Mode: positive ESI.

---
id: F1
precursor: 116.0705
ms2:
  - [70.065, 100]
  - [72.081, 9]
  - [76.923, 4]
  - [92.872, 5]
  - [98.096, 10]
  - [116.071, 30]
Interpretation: Likely formula C5H9NO2 ([M+H]+, ion C5H10NO2+). Likely class: Carboxylic acids and derivatives. Confidence 0.86. It comes off at 586 s. CE 50.
Ranked candidates for C5H9NO2 [M+H]+: Proline, O=C(O)C1CCCN1 (0.37); Allylglycine, C=CCC(N)C(=O)O (0.04); other (0.59)
Peak formulas, by exact mass: 70.065: C4H8N+ (loss of CH2O2); 72.081: C4H10N+ (loss of CO2); 116.071: precursor

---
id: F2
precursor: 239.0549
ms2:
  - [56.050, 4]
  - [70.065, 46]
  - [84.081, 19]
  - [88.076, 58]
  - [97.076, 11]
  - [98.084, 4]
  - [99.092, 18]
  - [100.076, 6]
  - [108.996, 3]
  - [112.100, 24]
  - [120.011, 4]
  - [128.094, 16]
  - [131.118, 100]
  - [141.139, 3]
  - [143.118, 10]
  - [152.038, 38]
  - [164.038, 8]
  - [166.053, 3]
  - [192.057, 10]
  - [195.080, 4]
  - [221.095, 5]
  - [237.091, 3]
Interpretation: By mass alone: 88.076 C4H10NO+. The spectrum may be mixed. It comes off at 585 s. CE 50.

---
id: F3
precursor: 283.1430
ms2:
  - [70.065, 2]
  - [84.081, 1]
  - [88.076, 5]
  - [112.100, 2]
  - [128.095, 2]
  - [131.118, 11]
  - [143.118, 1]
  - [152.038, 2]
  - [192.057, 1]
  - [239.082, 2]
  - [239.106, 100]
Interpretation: Ranked ion formulas (unconfirmed): C17H19N2O2+ (94% of fragment height). By mass alone: 131.118 C6H15N2O+, 88.076 C4H10NO+. It comes off at 584 s. CE 50.

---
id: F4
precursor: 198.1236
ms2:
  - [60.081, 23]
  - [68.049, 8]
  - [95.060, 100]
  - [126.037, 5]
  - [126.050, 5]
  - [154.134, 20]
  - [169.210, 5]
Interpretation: [M+H]+ of C9H15N3O2, probably Hercynine, C[N+](C)(C)C(Cc1cnc[nH]1)C(=O)[O-]. Confidence 0.70. It comes off at 585 s. CE 50.
Ranked candidates for C9H15N3O2 [M+H]+: Hercynine, C[N+](C)(C)C(Cc1cnc[nH]1)C(=O)[O-] (0.70); other (0.30)
Peak formulas, by exact mass: 60.081: C3H10N+ protonated trimethylamine; 68.049: C4H6N+ (loss of C5H10N2O2); 95.060: C5H7N2+ (loss of C4H9NO2); 154.134: C8H16N3+ (loss of CO2)

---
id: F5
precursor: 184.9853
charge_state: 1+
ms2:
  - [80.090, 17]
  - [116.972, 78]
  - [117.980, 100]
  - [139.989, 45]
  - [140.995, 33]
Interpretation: Reads as inorganic or metal-containing ion. This scan alone may not settle the call. Confidence 0.78. It comes off at 582 s. CE 50.

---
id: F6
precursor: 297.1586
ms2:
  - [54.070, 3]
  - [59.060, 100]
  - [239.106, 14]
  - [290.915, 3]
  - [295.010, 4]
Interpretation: Best ion formula, uncertain: C18H21N2O2+. This scan alone may not settle the call. Confidence 0.72. It comes off at 582 s. CE 50.
Peak formulas, by exact mass: 59.060: C2H7N2+; 239.106: C16H15O2+ (loss of C2H6N2)

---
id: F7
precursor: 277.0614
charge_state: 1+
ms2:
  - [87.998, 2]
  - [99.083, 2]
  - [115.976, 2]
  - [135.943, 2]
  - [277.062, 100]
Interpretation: The ion is C8H18KN2O4S+. This ion alone may not settle the call. It comes off at 585 s. CE 50.

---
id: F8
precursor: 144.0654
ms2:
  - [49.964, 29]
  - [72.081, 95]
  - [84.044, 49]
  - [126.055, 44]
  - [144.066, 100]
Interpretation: Likely formula C6H9NO3 ([M+H]+, ion C6H10NO3+). Confidence 0.83. It comes off at 583 s. CE 50.
Ranked candidates for C6H9NO3 [M+H]+: Trimethadione, CN1C(=O)OC(C)(C)C1=O (0.38); other (0.62)
Peak formulas, by exact mass: 72.081: C4H10N+ (loss of C2O3); 84.044: C4H6NO+ (loss of C2H4O2); 126.055: C6H8NO2+ (loss of H2O); 144.066: precursor

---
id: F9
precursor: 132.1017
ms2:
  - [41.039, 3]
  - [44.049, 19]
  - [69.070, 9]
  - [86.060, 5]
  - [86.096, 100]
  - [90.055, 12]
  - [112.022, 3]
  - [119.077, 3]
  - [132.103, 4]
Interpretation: Likely Leucine, CC(C)CC(N)C(=O)O or a close isomer (C6H13NO2, [M+H]+). Likely class: Carboxylic acids and derivatives. Confidence 0.82. It comes off at 586 s. CE 50.
Ranked candidates for C6H13NO2 [M+H]+: Leucine, CC(C)CC(N)C(=O)O (0.82); other (0.18)
Peak formulas, by exact mass: 44.049: C2H6N+ (loss of C4H8O2); 69.070: C5H9+ (loss of CH5NO2); 86.060: C4H8NO+ (loss of C2H6O); 86.096: C5H12N+ (loss of CH2O2); 90.055: C3H8NO2+ (loss of C3H6); 132.103: precursor

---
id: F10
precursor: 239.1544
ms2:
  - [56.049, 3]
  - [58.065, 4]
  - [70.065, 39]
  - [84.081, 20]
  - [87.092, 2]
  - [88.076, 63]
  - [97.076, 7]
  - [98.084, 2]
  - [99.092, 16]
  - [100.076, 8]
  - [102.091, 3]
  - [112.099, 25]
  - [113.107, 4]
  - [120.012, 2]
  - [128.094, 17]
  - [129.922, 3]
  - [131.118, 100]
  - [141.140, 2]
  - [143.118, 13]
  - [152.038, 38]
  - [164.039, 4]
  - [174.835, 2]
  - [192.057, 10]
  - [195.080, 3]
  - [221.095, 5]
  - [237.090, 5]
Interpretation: By mass alone: 131.118 C6H15N2O+, 88.076 C4H10NO+. The spectrum may be mixed. It comes off at 586 s. CE 50.

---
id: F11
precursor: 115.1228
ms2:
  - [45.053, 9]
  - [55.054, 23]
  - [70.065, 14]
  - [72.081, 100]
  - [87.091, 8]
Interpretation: Likely formula C6H14N2 ([M+H]+, ion C6H15N2+). Confidence 0.74. It comes off at 586 s. CE 50.
Ranked candidates for C6H14N2 [M+H]+: 2,4,5-trimethylimidazolidine, CC1NC(C)C(C)N1 (0.05); 2-methyl-1,3-diazepane, CC1NCCCCN1 (0.04); N'-ethenylbutane-1,4-diamine, C=CNCCCCN (0.04); 2-(aziridin-1-yl)-2-methylpropan-1-amine, CC(C)(CN)N1CC1 (0.03); other (0.84)
Peak formulas, by exact mass: 55.054: C4H7+ (loss of C2H8N2); 70.065: C4H8N+ (loss of C2H7N); 72.081: C4H10N+ (loss of C2H5N); 87.091: C4H11N2+ (loss of C2H4)

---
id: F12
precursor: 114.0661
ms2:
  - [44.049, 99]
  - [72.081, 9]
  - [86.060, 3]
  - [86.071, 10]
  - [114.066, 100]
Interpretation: [M+H]+ of C4H7N3O, probably Creatinine, CN1CC(=O)NC1=N. Confidence 0.87. It comes off at 586 s. CE 50.
Ranked candidates for C4H7N3O [M+H]+: Creatinine, CN1CC(=O)NC1=N (0.87); other (0.13)
Peak formulas, by exact mass: 44.049: C2H6N+ (loss of C2H2N2O); 86.071: C3H8N3+ (loss of CO); 114.066: precursor

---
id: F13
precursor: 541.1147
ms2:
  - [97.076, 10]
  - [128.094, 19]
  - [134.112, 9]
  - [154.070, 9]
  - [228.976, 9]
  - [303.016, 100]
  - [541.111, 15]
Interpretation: Ranked ion formulas (unconfirmed): C19H29N2O12S2+ (77% of fragment height). By mass alone: 97.076 C5H9N2+. It comes off at 587 s. CE 50.

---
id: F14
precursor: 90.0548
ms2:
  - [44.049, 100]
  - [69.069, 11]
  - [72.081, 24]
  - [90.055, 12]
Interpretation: Likely formula C3H7NO2 ([M+H]+, ion C3H8NO2+). Confidence 0.83. It comes off at 582 s. CE 50.
Ranked candidates for C3H7NO2 [M+H]+: Alanine, CC(N)C(=O)O (0.30); Sarcosine, CNCC(=O)O (0.04); other (0.66)
Peak formulas, by exact mass: 44.049: C2H6N+ (loss of CH2O2); 90.055: precursor

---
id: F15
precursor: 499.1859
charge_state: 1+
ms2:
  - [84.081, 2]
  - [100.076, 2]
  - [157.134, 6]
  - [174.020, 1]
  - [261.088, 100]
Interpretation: Best ion formula, uncertain: C16H36N4NaO8S2+. Confidence 0.88. It comes off at 583 s. CE 50.
Peak formulas, by exact mass: 157.134: C8H17N2O+

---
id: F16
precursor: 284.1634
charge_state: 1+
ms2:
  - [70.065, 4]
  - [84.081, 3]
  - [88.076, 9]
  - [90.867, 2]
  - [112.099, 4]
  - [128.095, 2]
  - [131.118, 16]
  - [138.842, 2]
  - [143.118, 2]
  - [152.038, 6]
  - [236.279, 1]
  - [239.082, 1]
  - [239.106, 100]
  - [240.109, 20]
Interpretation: Ranked ion formulas (unconfirmed): C10H26N3O4S+ (65% of fragment height); C18H22NO2+ (45% of fragment height). The first would be C10H25N3O4S as [M+H]+. Assuming C10H26N3O4S+: peaks explained: 239.106 C8H19N2O4S+, 152.038 C4H10NO3S+, 131.118 C6H15N2O+, 88.076 C4H10NO+, 70.065 C4H8N+. Neutral losses: C2H7N to 239.106. It comes off at 584 s. CE 50.

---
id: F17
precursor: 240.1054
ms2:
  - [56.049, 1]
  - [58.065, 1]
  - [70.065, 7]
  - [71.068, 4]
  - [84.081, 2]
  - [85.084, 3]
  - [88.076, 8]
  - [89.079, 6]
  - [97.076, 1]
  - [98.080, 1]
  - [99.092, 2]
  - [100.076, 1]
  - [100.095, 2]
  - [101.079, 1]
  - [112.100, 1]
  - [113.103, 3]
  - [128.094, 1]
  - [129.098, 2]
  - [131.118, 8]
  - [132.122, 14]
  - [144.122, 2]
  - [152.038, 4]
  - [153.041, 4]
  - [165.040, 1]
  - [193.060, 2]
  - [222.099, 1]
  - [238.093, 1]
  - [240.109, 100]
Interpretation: By mass alone: 100.076 C5H10NO+, 88.076 C4H10NO+, 84.081 C5H10N+, 70.065 C4H8N+, 58.065 C3H8N+, 56.049 C3H6N+. Often a marker: 84.081 (lysine or pipecolate immonium), 70.065 (proline immonium); isomers are possible. The spectrum may be mixed. It comes off at 587 s. CE 50.

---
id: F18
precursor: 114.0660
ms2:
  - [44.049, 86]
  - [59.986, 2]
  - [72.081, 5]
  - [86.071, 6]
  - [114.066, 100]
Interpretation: [M+H]+ of C4H7N3O, probably Creatinine, CN1CC(=O)NC1=N. Confidence 0.86. It comes off at 582 s. CE 50.
Ranked candidates for C4H7N3O [M+H]+: Creatinine, CN1CC(=O)NC1=N (0.86); other (0.14)
Peak formulas, by exact mass: 44.049: C2H6N+ (loss of C2H2N2O); 86.071: C3H8N3+ (loss of CO); 114.066: precursor

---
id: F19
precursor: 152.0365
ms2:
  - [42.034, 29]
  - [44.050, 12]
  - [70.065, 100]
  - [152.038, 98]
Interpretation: Likely formula C4H9NO3S ([M+H]+, ion C4H10NO3S+). Confidence 0.84. It comes off at 586 s. CE 50.
Peak formulas, by exact mass: 42.034: C2H4N+ (loss of C2H6O3S); 44.050: C2H6N+ (loss of C2H4O3S); 70.065: C4H8N+ (loss of H2O3S); 152.038: precursor

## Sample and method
Source: Homo sapiens (uninfected)
Acquired on: Thermo Orbitrap Exploris 240
Material: red blood cells
Health: uninfected
Dose: 41 µM
Time: 8 h
Run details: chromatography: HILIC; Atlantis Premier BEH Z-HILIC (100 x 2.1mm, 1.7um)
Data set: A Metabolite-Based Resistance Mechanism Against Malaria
